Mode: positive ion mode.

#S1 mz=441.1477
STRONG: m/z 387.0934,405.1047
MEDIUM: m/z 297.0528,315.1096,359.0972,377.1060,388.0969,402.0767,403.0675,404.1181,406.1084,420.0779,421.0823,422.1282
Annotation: Ranked ion formulas (unconfirmed): C19H25N2O10+ 0.12. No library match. tR 3.9 min.

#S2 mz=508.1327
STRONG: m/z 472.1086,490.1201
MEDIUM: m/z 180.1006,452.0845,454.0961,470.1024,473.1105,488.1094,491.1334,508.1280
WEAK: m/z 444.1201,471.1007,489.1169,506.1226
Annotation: Neutral losses: H2O to 490.1201. No formula scored well. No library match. tR 4.0 min.

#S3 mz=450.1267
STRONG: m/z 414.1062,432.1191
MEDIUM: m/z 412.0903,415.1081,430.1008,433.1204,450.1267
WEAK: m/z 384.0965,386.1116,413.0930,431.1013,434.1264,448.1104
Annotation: Neutral losses: H2O to 432.1191, 2 H2O to 414.1062. Ranked ion formulas (unconfirmed): C23H23ClF2NO4+ 0.11. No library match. tR 4.2 min.

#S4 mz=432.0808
STRONG: m/z 370.0796 [C21H12N3O4+ (CH2O3 lost)]
MEDIUM: m/z 168.1013,342.0862 [C20H12N3O3+ (C2H2O4 lost)],371.0824
WEAK: m/z 86.1005,143.0839,166.0871,326.0948,327.0956,343.0881,388.0875,396.0602,398.0677,414.0685 [C22H12N3O6+ (H2O lost)]
Annotation: Likely formula C22H13N3O7 ([M+H]+, ion C22H14N3O7+). This scan alone may not settle the call. tR 4.2 min.

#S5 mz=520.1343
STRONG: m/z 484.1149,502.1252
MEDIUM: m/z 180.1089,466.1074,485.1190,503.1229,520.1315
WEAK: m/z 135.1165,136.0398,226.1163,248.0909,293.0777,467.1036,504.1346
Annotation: Neutral losses: H2O to 502.1252, 2 H2O to 484.1149. Fragments with one fitting formula: 135.1165 C10H15+. No formula scored well. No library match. tR 4.2 min.

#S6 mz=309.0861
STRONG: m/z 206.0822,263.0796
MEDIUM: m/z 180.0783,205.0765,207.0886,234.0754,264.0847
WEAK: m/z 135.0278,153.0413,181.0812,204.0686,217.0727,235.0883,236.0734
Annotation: Likely formula C17H12N2O4 ([M+H]+, ion C17H13N2O4+). tR 4.4 min.

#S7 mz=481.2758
STRONG: m/z 145.0999 [C11H13+],173.1301,185.1311 [C14H17+],187.1459 [C14H19+],233.1514 [C15H21O2+],315.2304 [C21H31O2+]
MEDIUM: m/z 171.1164 [C13H15+],197.1301 [C15H17+],227.1416 [C16H19O+],237.1621 [C18H21+],309.1821,323.1977,339.2310 [C23H31O2+],357.2400 [C23H33O3+]
Annotation: Best ion formula, uncertain: C26H41O8+. tR 4.4 min.

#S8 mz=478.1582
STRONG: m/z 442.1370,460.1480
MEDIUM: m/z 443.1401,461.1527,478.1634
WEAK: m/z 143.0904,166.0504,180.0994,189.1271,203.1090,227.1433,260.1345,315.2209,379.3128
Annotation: Neutral losses: H2O to 460.1480, 2 H2O to 442.1370. Ranked ion formulas (unconfirmed): C23H23F3N3O5+ 0.12. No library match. tR 4.5 min.

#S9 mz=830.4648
STRONG: m/z 279.1320,356.2147
MEDIUM: m/z 197.1257,243.1338,430.3285,453.2716,475.2540
WEAK: m/z 180.1009 [C10H14NO2+],280.1346,328.2210,357.2198,431.3288,454.2674,552.3369
Annotation: Best ion formula, uncertain: C41H64N7O11+. tR 4.5 min.

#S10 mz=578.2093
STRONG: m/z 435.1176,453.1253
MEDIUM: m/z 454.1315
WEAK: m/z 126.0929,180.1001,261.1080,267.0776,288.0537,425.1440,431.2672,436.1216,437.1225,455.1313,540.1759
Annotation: Ranked ion formulas (unconfirmed): C30H32N3O9+ 0.25. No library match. tR 4.9 min.

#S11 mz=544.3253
STRONG: m/z 236.0921 [C12H14NO4+],337.2479
MEDIUM: m/z 145.1017 [C11H13+],154.0476,159.1162 [C12H15+],199.1507,213.1643 [C16H21+],227.1432 [C16H19O+],227.1803 [C17H23+],319.2400 [C24H31+],325.2473,338.2527,490.2958 [C31H40NO4+ (3 H2O lost)],491.2959 [C28H43O7+ (C3H3N lost)]
Annotation: The ion is C31H46NO7+. Likely class: Steroids and steroid derivatives. tR 5.0 min.

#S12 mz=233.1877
STRONG: m/z 217.1570 [C15H21O+ (CH4 lost)]
MEDIUM: m/z 91.0555,105.0698 [C8H9+],107.0871,133.0646 [C9H9O+],133.1005 [C10H13+],145.0999 [C11H13+ (C5H12O lost)],159.1150 [C12H15+ (C4H10O lost)],161.0968 [C11H13O+ (C5H12 lost)],187.1087,201.1250,203.1417 [C14H19O+ (C2H6 lost)],218.1579,233.1876 [C16H25O+ (precursor)]
Annotation: Best ion formula, uncertain: C16H25O+. The call may need more than this one scan. tR 5.3 min.

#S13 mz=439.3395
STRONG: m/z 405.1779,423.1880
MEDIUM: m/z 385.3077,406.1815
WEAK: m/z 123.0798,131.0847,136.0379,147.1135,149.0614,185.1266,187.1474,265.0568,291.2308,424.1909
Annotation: Best ion formula, uncertain: C26H47O5+. This ion alone may not settle the call. Much of the strong signal is not assigned to this ion. tR 5.3 min.

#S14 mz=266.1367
STRONG: m/z 108.0450 [C6H6NO+],136.0405
MEDIUM: m/z 248.1243
WEAK: m/z 80.0514,86.9693,91.0547 [C7H7+],108.0087,109.0313,110.0594 [C6H8NO+],113.9659,128.0641,176.0844,193.1003,196.0798
Annotation: Best ion formula, uncertain: C14H20NO4+. The call may need more than this one scan. tR 5.4 min.

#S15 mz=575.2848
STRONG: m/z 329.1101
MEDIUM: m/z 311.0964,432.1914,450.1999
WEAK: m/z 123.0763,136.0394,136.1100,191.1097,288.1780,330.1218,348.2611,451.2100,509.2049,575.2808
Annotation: Ranked ion formulas (unconfirmed): C32H39N4O6+ 0.12. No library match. tR 5.4 min.

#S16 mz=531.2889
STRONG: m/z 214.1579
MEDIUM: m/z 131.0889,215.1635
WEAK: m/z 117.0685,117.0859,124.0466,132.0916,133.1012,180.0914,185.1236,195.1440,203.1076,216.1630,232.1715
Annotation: Fragments with one fitting formula: 133.1012 C10H13+. No formula scored well. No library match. tR 5.9 min.

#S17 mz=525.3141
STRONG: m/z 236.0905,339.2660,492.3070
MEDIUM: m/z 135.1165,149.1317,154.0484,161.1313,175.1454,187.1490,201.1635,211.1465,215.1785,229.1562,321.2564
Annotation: Fragments with one fitting formula: 149.1317 C11H17+, 135.1165 C10H15+. No formula scored well. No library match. tR 6.2 min.

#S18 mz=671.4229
STRONG: m/z 336.2150 [C19H30NO4+]
MEDIUM: m/z 136.0386 [C7H6NO2+],337.2118 [C18H29N2O4+]
WEAK: m/z 166.0608,181.0821 [C5H13N2O5+],195.1007 [C11H15O3+],207.1032,237.0713 [C7H13N2O7+],251.1261 [C14H19O4+],295.1451,311.1863,318.2048 [C19H28NO3+],338.2208,395.2359 [C17H35N2O8+]
Annotation: The ion is C38H59N2O8+. This scan alone may not settle the call. tR 7.3 min.

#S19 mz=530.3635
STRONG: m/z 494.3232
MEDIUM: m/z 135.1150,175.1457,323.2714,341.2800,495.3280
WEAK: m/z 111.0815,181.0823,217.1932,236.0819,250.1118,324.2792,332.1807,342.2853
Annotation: Best ion formula, uncertain: C31H49N2O5+. The selected precursor is its M+1 isotope peak. tR 7.4 min.

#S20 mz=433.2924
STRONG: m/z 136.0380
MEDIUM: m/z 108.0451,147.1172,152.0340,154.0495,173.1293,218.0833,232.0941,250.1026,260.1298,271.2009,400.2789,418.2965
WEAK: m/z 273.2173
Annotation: The ion is C26H41O5+. This ion alone may not settle the call. Much of the strong signal is not assigned to this ion. tR 7.5 min.

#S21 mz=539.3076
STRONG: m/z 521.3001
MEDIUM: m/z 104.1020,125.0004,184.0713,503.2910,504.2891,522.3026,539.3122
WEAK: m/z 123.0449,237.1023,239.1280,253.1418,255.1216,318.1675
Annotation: Neutral losses: H2O to 521.3001, 2 H2O to 503.2910. Fragments with one fitting formula: 123.0449 C7H7O2+. No formula scored well. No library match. tR 7.7 min.

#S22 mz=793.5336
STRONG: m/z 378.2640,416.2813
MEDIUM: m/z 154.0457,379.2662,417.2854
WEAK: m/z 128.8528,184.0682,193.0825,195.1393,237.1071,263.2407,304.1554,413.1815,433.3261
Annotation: No formula scored well. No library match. tR 8.4 min.

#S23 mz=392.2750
STRONG: m/z 136.0381 [C7H6NO2+]
MEDIUM: m/z 108.0438 [C6H6NO+]
WEAK: m/z 110.0599 [C6H8NO+],137.0422,154.0483 [C7H8NO3+],374.2647 [C23H36NO3+ (H2O lost)],392.2752 [C23H38NO4+ (precursor)]
Annotation: Likely 5-(hexadecanoylamino)-2-hydroxybenzoic acid, CCCCCCCCCCCCCCCC(=O)Nc1ccc(O)c(C(=O)O)c1 or a close isomer (C23H37NO4, [M+H]+). Likely class: Benzene and substituted derivatives. tR 8.7 min.
Chance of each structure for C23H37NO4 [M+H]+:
5-(hexadecanoylamino)-2-hydroxybenzoic acid, CCCCCCCCCCCCCCCC(=O)Nc1ccc(O)c(C(=O)O)c1: 0.75
not listed: 0.25

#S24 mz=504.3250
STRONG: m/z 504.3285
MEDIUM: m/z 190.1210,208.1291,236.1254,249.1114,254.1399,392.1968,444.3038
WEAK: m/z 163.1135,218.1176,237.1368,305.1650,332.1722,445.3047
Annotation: Neutral losses: C2H4O2 to 444.3038. No formula scored well. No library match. tR 8.7 min.

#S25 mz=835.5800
STRONG: m/z 418.2921 [C25H40NO4+]
MEDIUM: m/z 419.2996 [C22H43O7+]
WEAK: m/z 136.0397 [C7H6NO2+],154.0484 [C7H8NO3+],184.0725,265.2473,415.1996 [C26H27N2O3+]
Annotation: Likely formula C25H39NO4 ([2M+H]+, ion C50H79N2O8+). This ion alone may not settle the call. tR 8.8 min.

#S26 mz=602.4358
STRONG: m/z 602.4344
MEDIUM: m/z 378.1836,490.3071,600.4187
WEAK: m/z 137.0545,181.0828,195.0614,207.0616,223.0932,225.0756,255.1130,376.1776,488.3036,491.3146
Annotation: Best ion formula, uncertain: C34H61NNaO6+. tR 10.2 min.

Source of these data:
Organisms in the study include: Homo sapiens, Bacteria
Acquired on: Orbitrap Fusion
Study design: Fecal samples from patients with ulcerative colitis of varying endoscopic severity were profiled by metabolomics and TMT metaproteomics. The design compares severity groups (UC 1 to 5) based on clinical endoscopic scores.
Preparation in this study: Fecal samples; TMT MS3 quantitative proteomics on Orbitrap Fusion; metabolomics by LC-MS/MS on Bruker Maxis qTOF.
Title: UC Severity Multiomics MSV000082094
Accession: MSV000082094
